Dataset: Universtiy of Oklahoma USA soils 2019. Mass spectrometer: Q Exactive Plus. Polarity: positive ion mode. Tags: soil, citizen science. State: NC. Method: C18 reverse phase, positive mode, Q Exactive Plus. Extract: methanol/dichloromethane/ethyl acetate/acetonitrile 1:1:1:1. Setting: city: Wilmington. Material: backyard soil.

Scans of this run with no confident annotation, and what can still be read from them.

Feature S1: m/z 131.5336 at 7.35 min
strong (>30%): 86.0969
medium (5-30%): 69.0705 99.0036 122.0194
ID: Formula: undetermined. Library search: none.

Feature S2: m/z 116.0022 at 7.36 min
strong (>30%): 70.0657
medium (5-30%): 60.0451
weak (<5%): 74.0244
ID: Formula: undetermined. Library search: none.

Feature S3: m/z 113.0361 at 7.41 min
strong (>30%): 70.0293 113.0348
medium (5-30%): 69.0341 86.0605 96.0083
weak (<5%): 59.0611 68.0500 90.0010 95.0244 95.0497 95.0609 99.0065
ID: Tentatively Uracil, O=c1cc[nH]c(=O)[nH]1 (C4H4N2O2, [M+H]+).
Peaks: 70.0293: C3H4NO+ (loss of HNCO) | 95.0244: C4H3N2O+ (loss of H2O) | 96.0083: C4H2NO2+ (loss of NH3) | 113.0348: C4H5N2O2+ precursor
Ranked candidates for C4H4N2O2 [M+H]+: Uracil, O=c1cc[nH]c(=O)[nH]1, p=52% | none of these, p=48%

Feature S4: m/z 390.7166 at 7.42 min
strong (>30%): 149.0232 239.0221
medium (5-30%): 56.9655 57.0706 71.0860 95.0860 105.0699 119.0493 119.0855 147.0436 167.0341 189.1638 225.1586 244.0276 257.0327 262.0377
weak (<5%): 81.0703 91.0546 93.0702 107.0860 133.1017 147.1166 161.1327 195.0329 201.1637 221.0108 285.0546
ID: By mass alone: 119.0855 C9H11+, 105.0699 C8H9+, 95.0860 C7H11+, 71.0860 C5H11+, 57.0706 C4H9+. Formula: undetermined. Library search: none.

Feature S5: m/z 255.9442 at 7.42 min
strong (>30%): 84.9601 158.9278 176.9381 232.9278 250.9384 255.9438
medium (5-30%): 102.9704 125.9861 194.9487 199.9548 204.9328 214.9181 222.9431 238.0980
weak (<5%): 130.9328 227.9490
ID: Reads as inorganic or metal-containing ion.

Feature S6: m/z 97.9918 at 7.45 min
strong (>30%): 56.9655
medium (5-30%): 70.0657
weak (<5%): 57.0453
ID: Reads as inorganic or metal-containing ion. This scan alone may not settle the call.

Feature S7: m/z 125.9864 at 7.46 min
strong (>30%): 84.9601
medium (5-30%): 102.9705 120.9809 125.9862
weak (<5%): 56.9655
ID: Probably not a sample metabolite as such: calcium adduct ion, CaC3H4NO2+.

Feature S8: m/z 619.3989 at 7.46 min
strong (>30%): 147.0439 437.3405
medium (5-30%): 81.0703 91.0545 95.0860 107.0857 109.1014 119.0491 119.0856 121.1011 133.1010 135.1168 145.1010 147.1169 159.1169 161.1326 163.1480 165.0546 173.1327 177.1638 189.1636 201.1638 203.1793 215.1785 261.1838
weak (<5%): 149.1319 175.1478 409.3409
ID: Tentatively 3-O-cis-Coumaroylmaslinic acid, CC1(C)CCC2(C(=O)O)CCC3(C)C(=CCC4C5(C)CC(O)C(OC(=O)C=Cc6ccc(O)cc6)C(C)(C)C5CCC43C)C2C1 or a related isomer (C39H54O6, [M+H]+). Likely class: Prenol lipids.
Peaks: 81.0703: C6H9+ | 91.0545: C7H7+ | 95.0860: C7H11+ | 107.0857: C8H11+ | 109.1014: C8H13+ | 119.0491: C8H7O+ | 119.0856: C9H11+ | 121.1011: C9H13+ | 133.1010: C10H13+ | 135.1168: C10H15+ | 145.1010: C11H13+ | 147.0439: C9H7O2+ | 147.1169: C11H15+ | 149.1319: C11H17+ | 159.1169: C12H15+ | 161.1326: C12H17+ | 163.1480: C12H19+ | 165.0546: C9H9O3+ | 173.1327: C13H17+ | 175.1478: C13H19+ | 177.1638: C13H21+ | 189.1636: C14H21+ | 201.1638: C15H21+ | 203.1793: C15H23+ | 437.3405: C30H45O2+
Ranked candidates for C39H54O6 [M+H]+: 3-O-cis-Coumaroylmaslinic acid, CC1(C)CCC2(C(=O)O)CCC3(C)C(=CCC4C5(C)CC(O)C(OC(=O)C=Cc6ccc(O)cc6)C(C)(C)C5CCC43C)C2C1, p=12% | CC1CCC2(C(=O)O)CCC3(C)C(=CCC4C5(C)CC(O)C(OC(=O)C=Cc6ccc(O)cc6)C(C)(C)C5CCC43C)C2C1C, p=7% | coumaroylhederagenin, CC1(C)CCC2(C(=O)O)CCC3(C)C(=CCC4C5(C)CCC(O)C(C)(COC(=O)C=Cc6ccc(O)cc6)C5CCC43C)C2C1, p=3% | none of these, p=78%

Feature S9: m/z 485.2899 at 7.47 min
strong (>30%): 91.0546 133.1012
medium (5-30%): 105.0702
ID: [M+H]+ of C29H40O6, probably CCCc1ccc(C2OC(C(O)CO)C3OC(c4ccc(CCC)cc4)OC(CCC)C3O2)cc1. Likely class: Benzene and substituted derivatives.
Peaks: 91.0546: C7H7+ benzyl/tropylium | 105.0702: C8H9+ | 133.1012: C10H13+
Ranked candidates for C29H40O6 [M+H]+: CCCc1ccc(C2OC(C(O)CO)C3OC(c4ccc(CCC)cc4)OC(CCC)C3O2)cc1, p=87% | none of these, p=13%

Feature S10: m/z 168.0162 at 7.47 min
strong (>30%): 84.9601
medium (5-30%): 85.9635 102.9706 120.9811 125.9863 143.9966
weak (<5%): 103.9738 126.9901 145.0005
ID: Reads as inorganic or metal-containing ion.

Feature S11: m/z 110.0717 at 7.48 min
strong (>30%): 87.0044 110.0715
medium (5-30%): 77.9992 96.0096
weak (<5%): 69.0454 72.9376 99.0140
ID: Ion formula probably C5H8N3+. This scan alone may not settle the call. Some main peaks are unassigned, so the spectrum may be mixed.

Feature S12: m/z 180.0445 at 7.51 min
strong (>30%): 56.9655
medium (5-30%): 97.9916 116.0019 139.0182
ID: Probably not a sample metabolite as such: calcium adduct ion, CaC6H10N3O+.

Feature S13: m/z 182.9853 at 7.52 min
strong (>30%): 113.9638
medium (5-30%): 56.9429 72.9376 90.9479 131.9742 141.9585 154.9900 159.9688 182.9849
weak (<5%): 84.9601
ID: Reads as inorganic or metal-containing ion.

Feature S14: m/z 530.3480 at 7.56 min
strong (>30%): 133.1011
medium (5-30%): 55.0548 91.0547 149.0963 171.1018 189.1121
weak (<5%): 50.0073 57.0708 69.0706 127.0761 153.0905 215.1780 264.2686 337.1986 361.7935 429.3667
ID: Likely formula C31H44O6 ([M+NH4]+, ion C31H48NO6+). Likely class: Benzene and substituted derivatives.
Peaks: 55.0548: C4H7+ | 69.0706: C5H9+ | 91.0547: C7H7+ | 127.0761: C7H11O2+ | 133.1011: C10H13+ | 149.0963: C10H13O+ | 171.1018: C9H15O3+ | 189.1121: C9H17O4+

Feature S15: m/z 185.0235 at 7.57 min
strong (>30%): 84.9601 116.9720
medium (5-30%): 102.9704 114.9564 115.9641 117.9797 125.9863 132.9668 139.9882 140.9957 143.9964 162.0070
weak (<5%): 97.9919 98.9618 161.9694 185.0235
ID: Reads as inorganic or metal-containing ion.

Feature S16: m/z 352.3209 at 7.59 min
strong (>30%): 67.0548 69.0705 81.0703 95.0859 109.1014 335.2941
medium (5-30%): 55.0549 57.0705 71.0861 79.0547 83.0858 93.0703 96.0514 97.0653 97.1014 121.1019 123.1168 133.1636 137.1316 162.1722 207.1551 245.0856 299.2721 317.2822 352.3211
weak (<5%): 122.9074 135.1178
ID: A weak lead: FA 22:3, C22H38O2, [M+NH4]+.
Peaks: 55.0549: C4H7+ | 57.0705: C4H9+ | 67.0548: C5H7+ | 69.0705: C5H9+ | 71.0861: C5H11+ | 79.0547: C6H7+ | 81.0703: C6H9+ | 83.0858: C6H11+ | 93.0703: C7H9+ | 95.0859: C7H11+ | 97.0653: C6H9O+ | 97.1014: C7H13+ | 109.1014: C8H13+ | 121.1019: C9H13+ | 123.1168: C9H15+ | 135.1178: C10H15+ | 335.2941: C22H39O2+ (loss of NH3) | 352.3211: C22H42NO2+ precursor

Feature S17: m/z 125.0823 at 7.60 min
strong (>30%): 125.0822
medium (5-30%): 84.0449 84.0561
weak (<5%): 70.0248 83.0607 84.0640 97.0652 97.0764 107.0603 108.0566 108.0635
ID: By mass alone: 97.0764 C5H9N2+, 84.0449 C4H6NO+, 83.0607 C4H7N2+. Formula: undetermined. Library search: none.

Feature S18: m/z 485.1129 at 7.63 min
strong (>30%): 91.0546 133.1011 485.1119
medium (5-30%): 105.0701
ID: Tentative formulas, best first: C17H25O16+ (score 0.81, explains 100%). Top candidate: [M+H]+ of C17H24O16. Under C17H25O16+: main product ions: 133.1011 C10H13+, 105.0701 C8H9+, 91.0546 C7H7+. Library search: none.

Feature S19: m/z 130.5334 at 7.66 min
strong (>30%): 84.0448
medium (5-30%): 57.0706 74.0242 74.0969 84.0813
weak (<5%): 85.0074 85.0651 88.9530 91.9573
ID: Formula: undetermined. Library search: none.
